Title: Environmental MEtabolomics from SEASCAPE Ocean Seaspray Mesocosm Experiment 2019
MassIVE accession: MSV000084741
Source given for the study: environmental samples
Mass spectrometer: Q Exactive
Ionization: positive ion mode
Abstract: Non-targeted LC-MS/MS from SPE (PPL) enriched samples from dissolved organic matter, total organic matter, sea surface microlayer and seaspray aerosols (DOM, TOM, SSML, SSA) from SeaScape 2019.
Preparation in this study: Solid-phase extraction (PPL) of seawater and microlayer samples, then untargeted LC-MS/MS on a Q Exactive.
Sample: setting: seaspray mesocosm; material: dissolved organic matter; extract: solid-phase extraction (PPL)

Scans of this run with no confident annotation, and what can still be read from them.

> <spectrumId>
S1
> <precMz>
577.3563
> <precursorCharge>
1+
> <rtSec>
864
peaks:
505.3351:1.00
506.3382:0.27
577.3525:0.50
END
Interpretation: Likely formula C27H54O11 ([M+Na]+, ion C27H54NaO11+). This scan alone may not settle the call. Estimated probability 0.76.
Chance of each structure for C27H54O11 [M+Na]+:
  CC(O)COC(C)COC(C)COC(C)COC(C)COC(C)COC(C)COC(C)COCCC(=O)O, p=0.23
  CCCCCCCCOCCOCCOCCOCCOCCOCCOCCOCCOCCC(=O)O, p=0.22
  none of these, p=0.55

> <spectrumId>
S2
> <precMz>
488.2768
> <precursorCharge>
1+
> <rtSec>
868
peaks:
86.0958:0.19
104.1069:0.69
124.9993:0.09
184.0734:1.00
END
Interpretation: A weak lead: LPC 16:4, C24H42NO7P, [M+H]+. Estimated probability 0.63.
Peak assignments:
  86.0958: C5H12N+
  104.1069: C5H14NO+
  124.9993: C2H6O4P+
  184.0734: C5H15NO4P+

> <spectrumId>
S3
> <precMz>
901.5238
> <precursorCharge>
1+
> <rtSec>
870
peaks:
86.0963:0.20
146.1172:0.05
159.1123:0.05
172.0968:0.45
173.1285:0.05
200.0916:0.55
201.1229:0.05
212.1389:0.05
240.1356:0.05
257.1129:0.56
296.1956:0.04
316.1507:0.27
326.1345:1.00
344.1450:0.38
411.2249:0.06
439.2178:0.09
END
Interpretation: Fragments with one fitting formula: 173.1285 C8H17N2O2+, 172.0968 C8H14NO3+, 159.1123 C7H15N2O2+, 86.0963 C5H12N+. Often a marker: 86.0963 (leucine or isoleucine immonium); isomers are possible. No confident formula. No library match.

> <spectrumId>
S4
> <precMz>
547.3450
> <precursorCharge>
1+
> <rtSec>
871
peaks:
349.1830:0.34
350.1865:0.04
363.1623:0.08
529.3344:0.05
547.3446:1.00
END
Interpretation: Likely formula C26H52O10 ([M+Na]+, ion C26H52NaO10+). Estimated probability 0.72.
Peak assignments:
  349.1830: C14H30NaO8+
  363.1623: C14H28NaO9+
  529.3344: C26H50NaO9+ loss of H2O
  547.3446: C26H52NaO10+ (precursor)

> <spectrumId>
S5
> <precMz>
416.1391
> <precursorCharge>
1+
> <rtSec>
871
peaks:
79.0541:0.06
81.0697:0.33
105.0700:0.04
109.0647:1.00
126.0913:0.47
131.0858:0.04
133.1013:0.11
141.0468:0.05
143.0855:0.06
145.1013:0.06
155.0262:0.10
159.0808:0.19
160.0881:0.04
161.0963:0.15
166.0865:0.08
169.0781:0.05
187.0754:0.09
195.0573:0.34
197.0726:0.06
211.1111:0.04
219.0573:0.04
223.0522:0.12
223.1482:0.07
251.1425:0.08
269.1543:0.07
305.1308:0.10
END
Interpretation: Ion formula probably C20H28Cl2NO4+. Estimated probability 0.62.
Peak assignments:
  79.0541: C6H7+
  81.0697: C6H9+
  105.0700: C8H9+
  109.0647: C7H9O+
  126.0913: C7H12NO+
  131.0858: C10H11+
  133.1013: C10H13+
  141.0468: C8H10Cl+
  143.0855: C11H11+
  145.1013: C11H13+
  155.0262: C8H8ClO+
  159.0808: C11H11O+
  160.0881: C8H15ClN+
  161.0963: C11H13O+
  166.0865: C9H12NO2+
  169.0781: C10H14Cl+
  187.0754: C12H11O2+
  195.0573: C11H12ClO+
  197.0726: C11H14ClO+
  211.1111: C15H15O+
  219.0573: C13H12ClO+
  223.0522: C12H12ClO2+
  223.1482: C17H19+
  251.1425: C18H19O+
  305.1308: C18H22ClO2+

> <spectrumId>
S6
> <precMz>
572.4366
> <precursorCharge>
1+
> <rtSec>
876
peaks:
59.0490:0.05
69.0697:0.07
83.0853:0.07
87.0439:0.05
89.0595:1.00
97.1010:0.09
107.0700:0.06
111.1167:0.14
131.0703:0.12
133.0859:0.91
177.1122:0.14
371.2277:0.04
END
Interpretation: Likely formula C28H58O10 ([M+NH4]+, ion C28H62NO10+). Likely class: Organooxygen compounds. Estimated probability 0.99.
Chance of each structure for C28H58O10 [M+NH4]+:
  CCCCCCCCCCC(O)COCCOCCOCCOCCOCCOCCOCCOCCO, p=0.19
  OCCCCCCCCCCCCOCCOCCOCCOCCOCCOCCOCCOCCO (in silico), p=0.11
  none of these, p=0.70
Peak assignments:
  59.0490: C3H7O+
  69.0697: C5H9+
  83.0853: C6H11+
  87.0439: C4H7O2+
  89.0595: C4H9O2+
  97.1010: C7H13+
  107.0700: C4H11O3+
  111.1167: C8H15+
  131.0703: C6H11O3+
  133.0859: C6H13O3+
  177.1122: C8H17O4+
  371.2277: C16H35O9+

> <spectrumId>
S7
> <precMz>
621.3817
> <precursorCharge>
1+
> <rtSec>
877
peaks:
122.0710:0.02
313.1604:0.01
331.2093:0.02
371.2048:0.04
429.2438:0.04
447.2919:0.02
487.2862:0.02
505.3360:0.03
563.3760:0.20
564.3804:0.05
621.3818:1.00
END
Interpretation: Ion formula probably C29H58NaO12+. Estimated probability 0.69.
Chance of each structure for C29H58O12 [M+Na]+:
  CC(O)COC(C)COC(C)COC(C)COC(C)COC(C)COC(C)COC(C)COC(C)COCC(=O)O (in silico), p=0.09
  CC(CO)OCC(C)OCC(C)OCC(C)OCC(C)OCC(C)OCC(C)OCC(C)OCC(C)OCC(=O)O (in silico), p=0.05
  none of these, p=0.86
Peak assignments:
  331.2093: C15H32NaO6+
  371.2048: C17H32NaO7+
  447.2919: C21H44NaO8+
  487.2862: C23H44NaO9+
  505.3360: C26H49O9+
  563.3760: C27H56NaO10+ loss of C2H2O2
  621.3818: C29H58NaO12+ (precursor)

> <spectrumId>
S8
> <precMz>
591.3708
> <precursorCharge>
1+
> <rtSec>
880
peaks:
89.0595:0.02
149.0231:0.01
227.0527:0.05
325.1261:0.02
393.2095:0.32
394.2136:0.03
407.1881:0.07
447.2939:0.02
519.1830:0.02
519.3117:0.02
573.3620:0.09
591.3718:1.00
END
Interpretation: Likely formula C28H56O11 ([M+Na]+, ion C28H56NaO11+). This ion alone may not settle the call. Estimated probability 0.88.
Peak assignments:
  89.0595: C4H9O2+
  149.0231: C8H5O3+
  393.2095: C16H34NaO9+
  407.1881: C16H32NaO10+
  447.2939: C23H43O8+
  519.3117: C24H48NaO10+ loss of C4H8O
  573.3620: C28H54NaO10+ loss of H2O
  591.3718: C28H56NaO11+ (precursor)

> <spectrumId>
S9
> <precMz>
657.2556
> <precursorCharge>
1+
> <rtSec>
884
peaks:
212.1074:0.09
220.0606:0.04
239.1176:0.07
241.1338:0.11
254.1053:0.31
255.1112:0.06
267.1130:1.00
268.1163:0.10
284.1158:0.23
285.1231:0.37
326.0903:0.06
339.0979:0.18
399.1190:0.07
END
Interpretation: Ion formula probably C35H37N4O9+. Likely class: Tetrapyrroles and derivatives. Estimated probability 0.69.
Peak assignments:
  212.1074: C14H14NO+
  220.0606: C11H10NO4+
  239.1176: C15H15N2O+
  241.1338: C15H17N2O+
  254.1053: C15H14N2O2+•
  267.1130: C16H15N2O2+
  284.1158: C16H16N2O3+•
  285.1231: C16H17N2O3+
  339.0979: C18H15N2O5+
  399.1190: C20H19N2O7+

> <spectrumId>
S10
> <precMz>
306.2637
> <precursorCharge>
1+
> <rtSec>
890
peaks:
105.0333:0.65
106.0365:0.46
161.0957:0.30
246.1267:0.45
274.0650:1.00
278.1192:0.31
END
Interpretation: Ion formula probably C16H36NO4+. This scan alone may not settle the call.

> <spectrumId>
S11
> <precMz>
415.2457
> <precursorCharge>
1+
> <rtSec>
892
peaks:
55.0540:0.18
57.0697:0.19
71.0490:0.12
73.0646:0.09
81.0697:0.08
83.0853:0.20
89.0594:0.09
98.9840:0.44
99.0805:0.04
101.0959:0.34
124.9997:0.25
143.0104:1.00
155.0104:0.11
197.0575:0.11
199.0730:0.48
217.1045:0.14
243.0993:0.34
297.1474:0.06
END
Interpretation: Likely formula C18H39O8P ([M+H]+, ion C18H40O8P+). Likely class: Organic phosphoric acids and derivatives. Estimated probability 0.99.
Chance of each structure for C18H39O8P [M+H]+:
  bis(2-butoxyethyl) 2-(3-hydroxybutoxy)ethyl phosphate, CCCCOCCOP(=O)(OCCOCCCC)OCCOCCC(C)O, p=0.30
  bis(2-butoxyethyl) 2-(2-hydroxybutoxy)ethyl phosphate, CCCCOCCOP(=O)(OCCOCCCC)OCCOCC(O)CC (in silico), p=0.06
  bis(2-butoxyethyl) 2-(4-hydroxybutoxy)ethyl phosphate, CCCCOCCOP(=O)(OCCOCCCC)OCCOCCCCO, p=0.05
  bis(2-butoxyethyl) 2-(1-hydroxybutoxy)ethyl phosphate, CCCCOCCOP(=O)(OCCOCCCC)OCCOC(O)CCC, p=0.05
  none of these, p=0.54
Peak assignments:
  55.0540: C4H7+
  57.0697: C4H9+
  71.0490: C4H7O+
  73.0646: C4H9O+
  81.0697: C6H9+
  83.0853: C6H11+
  89.0594: C4H9O2+
  98.9840: H4O4P+
  99.0805: C6H11O+
  101.0959: C6H13O+
  124.9997: C2H6O4P+
  143.0104: C2H8O5P+
  155.0104: C3H8O5P+
  197.0575: C6H14O5P+
  199.0730: C6H16O5P+
  243.0993: C8H20O6P+

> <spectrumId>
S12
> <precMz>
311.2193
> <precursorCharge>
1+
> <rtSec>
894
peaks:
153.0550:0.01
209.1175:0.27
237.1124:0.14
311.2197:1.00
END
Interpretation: Ion formula probably C16H32NaO4+. This ion alone may not settle the call.

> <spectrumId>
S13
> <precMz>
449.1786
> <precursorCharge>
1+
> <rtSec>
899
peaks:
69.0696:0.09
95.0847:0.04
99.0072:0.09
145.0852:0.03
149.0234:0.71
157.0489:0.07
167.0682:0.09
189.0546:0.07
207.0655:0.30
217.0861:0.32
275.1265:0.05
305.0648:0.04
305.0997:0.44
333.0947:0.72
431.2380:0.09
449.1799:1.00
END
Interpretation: Likely formula C21H30O9 ([M+Na]+, ion C21H30NaO9+). Likely class: Benzene and substituted derivatives. This ion alone may not settle the call. Estimated probability 0.77.
Peak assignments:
  69.0696: C5H9+
  95.0847: C7H11+
  99.0072: C4H3O3+
  145.0852: C7H13O3+
  149.0234: C8H5O3+
  157.0489: C7H9O4+
  167.0682: C7H12NaO3+
  189.0546: C11H9O3+
  207.0655: C11H11O4+
  217.0861: C13H13O3+
  275.1265: C16H19O4+
  305.0997: C14H18NaO6+
  333.0947: C15H18NaO7+
  449.1799: C21H30NaO9+ (precursor)

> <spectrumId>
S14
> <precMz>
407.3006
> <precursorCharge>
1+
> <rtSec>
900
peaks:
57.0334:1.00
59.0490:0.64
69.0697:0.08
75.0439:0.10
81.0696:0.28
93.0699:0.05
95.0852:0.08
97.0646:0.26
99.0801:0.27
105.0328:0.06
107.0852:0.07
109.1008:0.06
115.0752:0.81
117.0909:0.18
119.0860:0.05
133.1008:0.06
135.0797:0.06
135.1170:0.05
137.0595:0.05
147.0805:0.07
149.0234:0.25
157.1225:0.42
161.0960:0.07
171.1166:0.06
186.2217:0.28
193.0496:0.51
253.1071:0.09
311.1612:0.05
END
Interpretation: [M+H]+ of C21H42O7; best candidate, uncertain: C=CCOCC(C)OCC(C)OCC(C)OCC(C)OCC(C)OCC(C)O. Likely class: Organooxygen compounds. Estimated probability 0.52.
Chance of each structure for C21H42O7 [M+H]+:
  C=CCOCC(C)OCC(C)OCC(C)OCC(C)OCC(C)OCC(C)O, p=0.52
  none of these, p=0.48
Peak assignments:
  57.0334: C3H5O+
  59.0490: C3H7O+
  69.0697: C5H9+
  75.0439: C3H7O2+
  81.0696: C6H9+
  93.0699: C7H9+
  95.0852: C7H11+
  97.0646: C6H9O+
  99.0801: C6H11O+
  105.0328: C7H5O+
  107.0852: C8H11+
  109.1008: C8H13+
  115.0752: C6H11O2+
  117.0909: C6H13O2+
  119.0860: C9H11+
  133.1008: C10H13+
  135.0797: C9H11O+
  135.1170: C10H15+
  137.0595: C8H9O2+
  147.0805: C10H11O+
  157.1225: C9H17O2+
  161.0960: C11H13O+
  171.1166: C13H15+

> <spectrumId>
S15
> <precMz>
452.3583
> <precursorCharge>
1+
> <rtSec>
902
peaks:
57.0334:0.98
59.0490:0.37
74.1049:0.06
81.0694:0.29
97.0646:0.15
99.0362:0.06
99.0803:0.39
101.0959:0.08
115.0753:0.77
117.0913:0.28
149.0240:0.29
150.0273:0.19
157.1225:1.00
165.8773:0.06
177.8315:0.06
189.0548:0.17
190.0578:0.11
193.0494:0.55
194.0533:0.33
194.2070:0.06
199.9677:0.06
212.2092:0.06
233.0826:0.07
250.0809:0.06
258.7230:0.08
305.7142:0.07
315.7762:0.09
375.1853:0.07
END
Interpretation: Likely formula C23H46O7 ([M+NH4]+, ion C23H50NO7+). Likely class: Organooxygen compounds. Estimated probability 0.89.
Peak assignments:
  57.0334: C3H5O+
  59.0490: C3H7O+
  81.0694: C6H9+
  97.0646: C6H9O+
  99.0803: C6H11O+
  101.0959: C6H13O+
  115.0753: C6H11O2+
  117.0913: C6H13O2+
  157.1225: C9H17O2+

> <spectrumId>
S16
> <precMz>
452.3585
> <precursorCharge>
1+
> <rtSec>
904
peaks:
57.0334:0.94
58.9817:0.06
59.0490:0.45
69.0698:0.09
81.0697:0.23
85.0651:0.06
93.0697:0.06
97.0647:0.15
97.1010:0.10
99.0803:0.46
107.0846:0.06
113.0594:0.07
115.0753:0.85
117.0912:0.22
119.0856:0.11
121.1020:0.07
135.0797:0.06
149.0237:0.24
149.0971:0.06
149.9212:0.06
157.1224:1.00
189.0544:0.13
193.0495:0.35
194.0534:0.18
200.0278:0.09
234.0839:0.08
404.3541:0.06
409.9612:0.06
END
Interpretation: Likely formula C23H46O7 ([M+NH4]+, ion C23H50NO7+). Likely class: Organooxygen compounds. Estimated probability 0.89.
Peak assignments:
  57.0334: C3H5O+
  59.0490: C3H7O+
  69.0698: C5H9+
  81.0697: C6H9+
  85.0651: C5H9O+
  93.0697: C7H9+
  97.0647: C6H9O+
  97.1010: C7H13+
  99.0803: C6H11O+
  107.0846: C8H11+
  113.0594: C6H9O2+
  115.0753: C6H11O2+
  117.0912: C6H13O2+
  119.0856: C9H11+
  121.1020: C9H13+
  135.0797: C9H11O+
  157.1224: C9H17O2+

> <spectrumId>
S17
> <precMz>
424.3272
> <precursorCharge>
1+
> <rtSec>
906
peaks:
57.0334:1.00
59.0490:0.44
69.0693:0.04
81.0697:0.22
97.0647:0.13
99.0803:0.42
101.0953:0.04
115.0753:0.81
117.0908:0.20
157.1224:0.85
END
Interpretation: [M+NH4]+ of C21H42O7; best candidate, uncertain: C=CCOCC(C)OCC(C)OCC(C)OCC(C)OCC(C)OCC(C)O. Likely class: Organooxygen compounds. Estimated probability 0.62.
Chance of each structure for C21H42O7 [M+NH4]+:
  C=CCOCC(C)OCC(C)OCC(C)OCC(C)OCC(C)OCC(C)O, p=0.62
  C=CCOC(C)COC(C)COC(C)COC(C)COC(C)COC(C)CO (in silico), p=0.03
  none of these, p=0.35
Peak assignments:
  57.0334: C3H5O+
  59.0490: C3H7O+
  69.0693: C5H9+
  81.0697: C6H9+
  97.0647: C6H9O+
  99.0803: C6H11O+
  101.0953: C6H13O+
  115.0753: C6H11O2+
  117.0908: C6H13O2+
  157.1224: C9H17O2+

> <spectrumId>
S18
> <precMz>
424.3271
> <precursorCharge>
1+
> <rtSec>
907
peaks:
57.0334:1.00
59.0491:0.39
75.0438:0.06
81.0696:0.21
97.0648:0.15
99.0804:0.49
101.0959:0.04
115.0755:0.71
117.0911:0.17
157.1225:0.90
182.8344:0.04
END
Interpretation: [M+NH4]+ of C21H42O7; best candidate, uncertain: C=CCOCC(C)OCC(C)OCC(C)OCC(C)OCC(C)OCC(C)O. Likely class: Organooxygen compounds. Estimated probability 0.62.
Chance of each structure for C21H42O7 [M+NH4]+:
  C=CCOCC(C)OCC(C)OCC(C)OCC(C)OCC(C)OCC(C)O, p=0.62
  C=CCOC(C)COC(C)COC(C)COC(C)COC(C)COC(C)CO (in silico), p=0.03
  none of these, p=0.35
Peak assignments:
  57.0334: C3H5O+
  59.0491: C3H7O+
  75.0438: C3H7O2+
  81.0696: C6H9+
  97.0648: C6H9O+
  99.0804: C6H11O+
  101.0959: C6H13O+
  115.0755: C6H11O2+
  117.0911: C6H13O2+
  157.1225: C9H17O2+

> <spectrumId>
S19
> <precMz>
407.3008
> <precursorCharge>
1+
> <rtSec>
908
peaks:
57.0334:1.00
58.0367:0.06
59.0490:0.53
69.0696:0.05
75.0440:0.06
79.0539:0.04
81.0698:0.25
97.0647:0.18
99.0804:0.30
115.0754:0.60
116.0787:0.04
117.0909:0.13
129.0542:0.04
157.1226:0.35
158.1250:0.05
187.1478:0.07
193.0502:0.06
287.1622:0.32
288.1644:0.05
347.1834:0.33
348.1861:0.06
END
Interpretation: [M+H]+ of C21H42O7; best candidate, uncertain: C=CCOCC(C)OCC(C)OCC(C)OCC(C)OCC(C)OCC(C)O. Likely class: Organooxygen compounds. Estimated probability 0.53.
Chance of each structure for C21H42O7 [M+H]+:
  C=CCOCC(C)OCC(C)OCC(C)OCC(C)OCC(C)OCC(C)O, p=0.53
  none of these, p=0.47
Peak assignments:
  57.0334: C3H5O+
  59.0490: C3H7O+
  69.0696: C5H9+
  75.0440: C3H7O2+
  79.0539: C6H7+
  81.0698: C6H9+
  97.0647: C6H9O+
  99.0804: C6H11O+
  115.0754: C6H11O2+
  117.0909: C6H13O2+
  129.0542: C6H9O3+
  157.1226: C9H17O2+
  187.1478: C14H19+
